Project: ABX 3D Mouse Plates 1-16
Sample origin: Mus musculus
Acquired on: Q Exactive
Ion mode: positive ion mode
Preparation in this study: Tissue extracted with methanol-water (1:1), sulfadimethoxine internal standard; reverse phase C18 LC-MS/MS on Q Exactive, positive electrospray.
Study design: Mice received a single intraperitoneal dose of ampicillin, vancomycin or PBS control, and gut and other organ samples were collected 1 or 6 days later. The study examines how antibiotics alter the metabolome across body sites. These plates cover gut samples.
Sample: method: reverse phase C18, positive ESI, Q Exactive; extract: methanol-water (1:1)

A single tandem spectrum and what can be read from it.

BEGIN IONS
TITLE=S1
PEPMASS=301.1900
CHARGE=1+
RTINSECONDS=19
70.0655 100 C4H8N+
86.0966 66 C5H12N+
84.0810 57 C5H10N+
129.1024 37
72.0812 37 C4H10N+
127.0867 36 C6H11N2O+
301.1871 29 precursor
155.0819 17 C7H11N2O2+
116.0708 15 C5H10NO2+
121.0649 15 C8H9O+
110.0714 13 C5H8N3+
147.1130 13 C6H15N2O2+
130.0866 12 C6H12NO2+
204.1346 12 C8H18N3O3+ (C5H7NO lost)
282.1337 11
198.9855 11
185.0923 10 C8H13N2O3+
84.0446 9 C4H6NO+
283.1389 8
187.1079 7 C8H15N2O3+
157.0974 6 C7H13N2O2+
185.1647 6 C10H21N2O+
213.0872 6 C9H13N2O4+ (C4H12N2 lost)
203.1028 6 C8H15N2O4+ (C5H10N2 lost)
244.1658 5 C11H22N3O3+ (C2H3NO lost)
173.0928 5 C7H13N2O3+
156.0766 5 C6H10N3O2+
69.0702 5 C5H9+
102.0551 5 C4H8NO2+
169.1335 5 C9H17N2O+
74.0605 5 C3H8NO+
83.0608 5 C4H7N2+
141.1026 5 C7H13N2O+
169.0973 5 C8H13N2O2+
212.1040 5 C9H14N3O3+ (C4H11NO lost)
60.0450 5 C2H6NO+
END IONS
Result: C13H25N4O4+; most likely C13H24N4O4 as [M+H]+. No structure assigned.
